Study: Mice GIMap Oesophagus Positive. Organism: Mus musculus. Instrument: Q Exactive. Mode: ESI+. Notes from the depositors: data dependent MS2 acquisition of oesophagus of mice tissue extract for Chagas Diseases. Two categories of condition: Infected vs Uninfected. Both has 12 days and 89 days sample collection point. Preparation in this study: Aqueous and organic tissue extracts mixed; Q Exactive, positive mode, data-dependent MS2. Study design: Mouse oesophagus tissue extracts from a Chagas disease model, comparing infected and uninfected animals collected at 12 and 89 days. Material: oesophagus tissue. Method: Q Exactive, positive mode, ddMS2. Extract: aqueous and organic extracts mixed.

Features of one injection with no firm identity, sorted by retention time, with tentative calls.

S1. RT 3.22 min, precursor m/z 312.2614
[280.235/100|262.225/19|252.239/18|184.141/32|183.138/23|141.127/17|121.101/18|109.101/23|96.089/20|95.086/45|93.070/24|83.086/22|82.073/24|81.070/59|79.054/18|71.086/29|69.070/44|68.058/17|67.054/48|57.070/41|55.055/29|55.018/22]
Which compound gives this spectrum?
The ion is C19H35O3+. What was isolated is the M+1 isotope of that ion.

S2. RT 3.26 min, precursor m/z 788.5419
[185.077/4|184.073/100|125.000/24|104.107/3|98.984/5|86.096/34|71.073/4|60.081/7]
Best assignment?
Likely the lipid PS 36:2 (C42H78NO10P, [M+H]+).
Fragment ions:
184.073: C5H15NO4P+
125.000: C2H6O4P+
98.984: H4O4P+
86.096: C5H12N+
60.081: C3H10N+

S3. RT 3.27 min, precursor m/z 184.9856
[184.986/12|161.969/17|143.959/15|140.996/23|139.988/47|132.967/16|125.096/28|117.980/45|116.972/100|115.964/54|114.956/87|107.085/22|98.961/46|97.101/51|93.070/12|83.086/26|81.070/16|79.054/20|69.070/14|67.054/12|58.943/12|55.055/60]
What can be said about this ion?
Reads as inorganic or metal-containing ion. This scan alone may not settle the call.

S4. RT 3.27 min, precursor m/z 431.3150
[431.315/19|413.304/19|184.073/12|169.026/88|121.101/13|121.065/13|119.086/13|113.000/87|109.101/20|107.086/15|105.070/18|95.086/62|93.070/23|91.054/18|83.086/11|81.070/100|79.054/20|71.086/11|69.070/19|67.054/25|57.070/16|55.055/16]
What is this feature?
Ion formula probably C27H43O4+.
Fragment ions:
431.315: C27H43O4+ precursor
413.304: C27H41O3+
184.073: C9H12O4+•
121.101: C9H13+
121.065: C8H9O+
119.086: C9H11+
109.101: C8H13+
107.086: C8H11+
105.070: C8H9+
95.086: C7H11+
93.070: C7H9+
91.054: C7H7+
83.086: C6H11+
81.070: C6H9+
79.054: C6H7+
71.086: C5H11+
69.070: C5H9+
67.054: C5H7+
57.070: C4H9+
55.055: C4H7+

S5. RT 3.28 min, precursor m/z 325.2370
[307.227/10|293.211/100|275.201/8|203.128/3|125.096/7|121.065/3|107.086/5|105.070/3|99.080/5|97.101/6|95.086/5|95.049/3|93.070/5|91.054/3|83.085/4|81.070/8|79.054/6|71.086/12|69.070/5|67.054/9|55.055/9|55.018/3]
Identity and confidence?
A weak lead: FA 18:3;O2 methyl ester, C19H32O4, [M+H]+.
Fragment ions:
307.227: C19H31O3+
293.211: C18H29O3+
275.201: C18H27O2+
125.096: C8H13O+
107.086: C8H11+
99.080: C6H11O+
97.101: C7H13+
95.086: C7H11+
93.070: C7H9+
83.085: C6H11+
81.070: C6H9+
79.054: C6H7+
71.086: C5H11+
69.070: C5H9+
67.054: C5H7+
55.055: C4H7+

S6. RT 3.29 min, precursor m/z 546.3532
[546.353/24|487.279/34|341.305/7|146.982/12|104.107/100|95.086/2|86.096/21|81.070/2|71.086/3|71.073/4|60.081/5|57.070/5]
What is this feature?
Likely formula C26H54NO7P ([M+Na]+, ion C26H54NNaO7P+). Likely class: Glycerophospholipids.
Fragment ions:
546.353: C26H54NNaO7P+ precursor
487.279: C23H45NaO7P+
341.305: C21H41O3+
146.982: C2H5NaO4P+
104.107: C5H14NO+
86.096: C5H12N+
60.081: C3H10N+
57.070: C4H9+

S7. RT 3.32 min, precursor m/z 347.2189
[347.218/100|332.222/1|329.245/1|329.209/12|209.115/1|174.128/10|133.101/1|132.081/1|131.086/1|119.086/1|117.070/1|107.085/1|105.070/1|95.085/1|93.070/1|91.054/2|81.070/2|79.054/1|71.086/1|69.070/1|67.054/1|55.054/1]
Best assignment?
Ion formula probably C19H32NaO4+.
Fragment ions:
347.218: C19H32NaO4+ precursor
329.209: C19H30NaO3+
209.115: C10H18NaO3+
133.101: C10H13+
131.086: C10H11+
119.086: C9H11+
117.070: C9H9+
107.085: C8H11+
105.070: C8H9+
95.085: C7H11+
93.070: C7H9+
91.054: C7H7+
81.070: C6H9+
79.054: C6H7+
71.086: C5H11+
69.070: C5H9+
67.054: C5H7+
55.054: C4H7+

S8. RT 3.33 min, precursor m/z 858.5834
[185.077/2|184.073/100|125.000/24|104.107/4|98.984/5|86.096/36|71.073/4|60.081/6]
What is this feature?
Ion formula probably C46H85NO11P+. Likely class: Glycerophospholipids.
Fragment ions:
184.073: C5H15NO4P+
125.000: C2H6O4P+
104.107: C5H14NO+
98.984: H4O4P+
86.096: C5H12N+
60.081: C3H10N+

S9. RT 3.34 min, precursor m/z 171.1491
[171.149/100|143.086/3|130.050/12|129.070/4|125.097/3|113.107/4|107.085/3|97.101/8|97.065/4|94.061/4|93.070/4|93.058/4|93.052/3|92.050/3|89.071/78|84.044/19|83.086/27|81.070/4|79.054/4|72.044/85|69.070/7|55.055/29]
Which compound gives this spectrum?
Likely formula C9H18N2O ([M+H]+, ion C9H19N2O+).
Fragment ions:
171.149: C9H19N2O+ precursor
113.107: C6H13N2+
97.101: C7H13+
97.065: C6H9O+
93.070: C7H9+
89.071: C3H9N2O+
84.044: C4H6NO+
83.086: C6H11+
81.070: C6H9+
79.054: C6H7+
72.044: C3H6NO+
69.070: C5H9+
55.055: C4H7+
Structure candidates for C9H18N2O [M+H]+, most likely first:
31% 3-Cyclohexyl-1,1-dimethylurea, CN(C)C(=O)NC1CCCCC1
69% none of these

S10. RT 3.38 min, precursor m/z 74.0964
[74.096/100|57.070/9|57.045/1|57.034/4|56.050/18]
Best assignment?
Ion formula probably C4H12N+.

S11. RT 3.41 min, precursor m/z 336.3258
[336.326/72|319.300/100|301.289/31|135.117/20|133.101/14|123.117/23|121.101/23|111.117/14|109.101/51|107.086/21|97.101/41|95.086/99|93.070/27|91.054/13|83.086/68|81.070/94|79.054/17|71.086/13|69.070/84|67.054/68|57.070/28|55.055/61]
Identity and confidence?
A weak lead: FA 22:2 amide, C22H41NO, [M+H]+.
Fragment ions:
336.326: C22H42NO+ precursor
319.300: C22H39O+
301.289: C22H37+
135.117: C10H15+
133.101: C10H13+
123.117: C9H15+
121.101: C9H13+
111.117: C8H15+
109.101: C8H13+
107.086: C8H11+
97.101: C7H13+
95.086: C7H11+
93.070: C7H9+
91.054: C7H7+
83.086: C6H11+
81.070: C6H9+
79.054: C6H7+
71.086: C5H11+
69.070: C5H9+
67.054: C5H7+
57.070: C4H9+
55.055: C4H7+

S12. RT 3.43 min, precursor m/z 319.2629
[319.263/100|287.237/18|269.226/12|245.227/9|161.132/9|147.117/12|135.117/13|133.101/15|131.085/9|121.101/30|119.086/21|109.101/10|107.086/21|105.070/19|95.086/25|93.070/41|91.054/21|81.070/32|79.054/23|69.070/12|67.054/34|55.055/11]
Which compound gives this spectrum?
A weak lead: FA 20:3;O methyl ester, C21H36O3, [M+H-H2O]+.
Fragment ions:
319.263: C21H35O2+ precursor
287.237: C20H31O+
269.226: C20H29+
245.227: C18H29+
161.132: C12H17+
147.117: C11H15+
135.117: C10H15+
133.101: C10H13+
131.085: C10H11+
121.101: C9H13+
119.086: C9H11+
109.101: C8H13+
107.086: C8H11+
105.070: C8H9+
95.086: C7H11+
93.070: C7H9+
91.054: C7H7+
81.070: C6H9+
79.054: C6H7+
69.070: C5H9+
67.054: C5H7+
55.055: C4H7+

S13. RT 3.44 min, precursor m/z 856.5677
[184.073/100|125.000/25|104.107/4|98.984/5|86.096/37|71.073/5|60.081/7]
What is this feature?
By mass alone: 86.096 C5H12N+, 60.081 C3H10N+. Formula: undetermined. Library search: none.

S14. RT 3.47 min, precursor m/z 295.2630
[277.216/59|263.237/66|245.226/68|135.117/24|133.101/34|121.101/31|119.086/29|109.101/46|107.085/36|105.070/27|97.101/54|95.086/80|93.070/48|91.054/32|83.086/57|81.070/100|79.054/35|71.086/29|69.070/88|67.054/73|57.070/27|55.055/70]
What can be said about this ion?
A weak lead: FA 18:1;O methyl ester, C19H36O3, [M+H-H2O]+.
Fragment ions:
263.237: C18H31O+
245.226: C18H29+
135.117: C10H15+
133.101: C10H13+
121.101: C9H13+
119.086: C9H11+
109.101: C8H13+
107.085: C8H11+
105.070: C8H9+
97.101: C7H13+
95.086: C7H11+
93.070: C7H9+
91.054: C7H7+
83.086: C6H11+
81.070: C6H9+
79.054: C6H7+
71.086: C5H11+
69.070: C5H9+
67.054: C5H7+
57.070: C4H9+
55.055: C4H7+

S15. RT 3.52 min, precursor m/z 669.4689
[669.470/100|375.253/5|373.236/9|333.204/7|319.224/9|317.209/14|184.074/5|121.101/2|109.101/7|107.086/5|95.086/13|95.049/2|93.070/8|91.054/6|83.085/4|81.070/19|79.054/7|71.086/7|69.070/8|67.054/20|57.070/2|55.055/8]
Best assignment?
By mass alone: 121.101 C9H13+, 109.101 C8H13+, 107.086 C8H11+, 95.086 C7H11+, 95.049 C6H7O+, 93.070 C7H9+, 91.054 C7H7+, 83.085 C6H11+, 81.070 C6H9+, 79.054 C6H7+, 71.086 C5H11+, 69.070 C5H9+, 67.054 C5H7+, 57.070 C4H9+, 55.055 C4H7+. Often a marker: 91.054 (benzyl or tropylium); isomers are possible. Candidate ion formulas, none certain: C39H66NaO7+ 0.14. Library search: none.

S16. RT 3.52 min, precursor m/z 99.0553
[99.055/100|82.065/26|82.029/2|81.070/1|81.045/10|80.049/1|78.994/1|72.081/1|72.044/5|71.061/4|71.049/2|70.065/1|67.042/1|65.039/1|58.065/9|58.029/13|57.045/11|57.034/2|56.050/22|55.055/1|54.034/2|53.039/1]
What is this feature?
The ion is C4H7N2O+.
Fragment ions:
99.055: C4H7N2O+ precursor
82.029: C4H4NO+
81.045: C4H5N2+
72.044: C3H6NO+
71.061: C3H7N2+
58.029: C2H4NO+
57.045: C2H5N2+
57.034: C3H5O+
56.050: C3H6N+
54.034: C3H4N+

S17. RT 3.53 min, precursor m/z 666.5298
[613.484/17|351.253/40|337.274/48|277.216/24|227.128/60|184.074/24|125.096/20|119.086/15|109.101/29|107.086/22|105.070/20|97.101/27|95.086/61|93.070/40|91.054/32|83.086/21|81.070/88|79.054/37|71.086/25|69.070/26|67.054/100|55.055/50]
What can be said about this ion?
Ion formula probably C39H72NO7+. This ion alone may not settle the call.
Fragment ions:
613.484: C39H65O5+
351.253: C21H35O4+
337.274: C21H37O3+
277.216: C18H29O2+
227.128: C12H19O4+
184.074: C9H12O4+•
125.096: C8H13O+
119.086: C9H11+
109.101: C8H13+
107.086: C8H11+
105.070: C8H9+
97.101: C7H13+
95.086: C7H11+
93.070: C7H9+
91.054: C7H7+
83.086: C6H11+
81.070: C6H9+
79.054: C6H7+
71.086: C5H11+
69.070: C5H9+
67.054: C5H7+
55.055: C4H7+

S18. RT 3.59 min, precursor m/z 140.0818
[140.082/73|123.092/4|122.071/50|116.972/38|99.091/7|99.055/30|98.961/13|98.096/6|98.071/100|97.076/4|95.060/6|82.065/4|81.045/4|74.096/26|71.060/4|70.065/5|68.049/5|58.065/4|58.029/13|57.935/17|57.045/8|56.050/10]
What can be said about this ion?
Likely formula C6H9N3O ([M+H]+, ion C6H10N3O+).
Fragment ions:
140.082: C6H10N3O+ precursor
122.071: C6H8N3+
99.055: C4H7N2O+
98.071: C4H8N3+
95.060: C5H7N2+
71.060: C3H7N2+
70.065: C4H8N+
68.049: C4H6N+
58.065: C3H8N+
58.029: C2H4NO+
57.045: C2H5N2+
56.050: C3H6N+

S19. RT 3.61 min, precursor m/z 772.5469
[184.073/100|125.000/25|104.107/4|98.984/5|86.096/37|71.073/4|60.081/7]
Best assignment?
Likely the lipid PC 34:3;O (C42H78NO9P, [M+H]+).
Fragment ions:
184.073: C5H15NO4P+
125.000: C2H6O4P+
98.984: H4O4P+
86.096: C5H12N+
60.081: C3H10N+

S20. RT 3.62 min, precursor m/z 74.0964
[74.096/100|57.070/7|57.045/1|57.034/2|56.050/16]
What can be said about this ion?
Ion formula probably C4H12N+.

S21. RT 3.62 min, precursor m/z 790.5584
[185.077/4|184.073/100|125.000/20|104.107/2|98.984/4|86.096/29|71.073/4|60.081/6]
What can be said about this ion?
A weak lead: PC 34:2;O2, C42H80NO10P, [M+H]+.
Fragment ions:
184.073: C5H15NO4P+
125.000: C2H6O4P+
86.096: C5H12N+
60.081: C3H10N+

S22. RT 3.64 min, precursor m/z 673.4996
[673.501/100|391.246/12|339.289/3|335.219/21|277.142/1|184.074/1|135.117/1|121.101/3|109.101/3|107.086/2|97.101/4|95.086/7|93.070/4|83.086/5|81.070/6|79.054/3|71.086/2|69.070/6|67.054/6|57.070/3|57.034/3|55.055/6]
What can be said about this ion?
Ion formula probably C39H70NaO7+.
Fragment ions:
673.501: C39H70NaO7+ precursor
391.246: C21H36NaO5+
339.289: C21H39O3+
335.219: C18H32NaO4+
277.142: C16H21O4+
135.117: C10H15+
121.101: C9H13+
109.101: C8H13+
107.086: C8H11+
97.101: C7H13+
95.086: C7H11+
93.070: C7H9+
83.086: C6H11+
81.070: C6H9+
79.054: C6H7+
71.086: C5H11+
69.070: C5H9+
67.054: C5H7+
57.070: C4H9+
57.034: C3H5O+
55.055: C4H7+
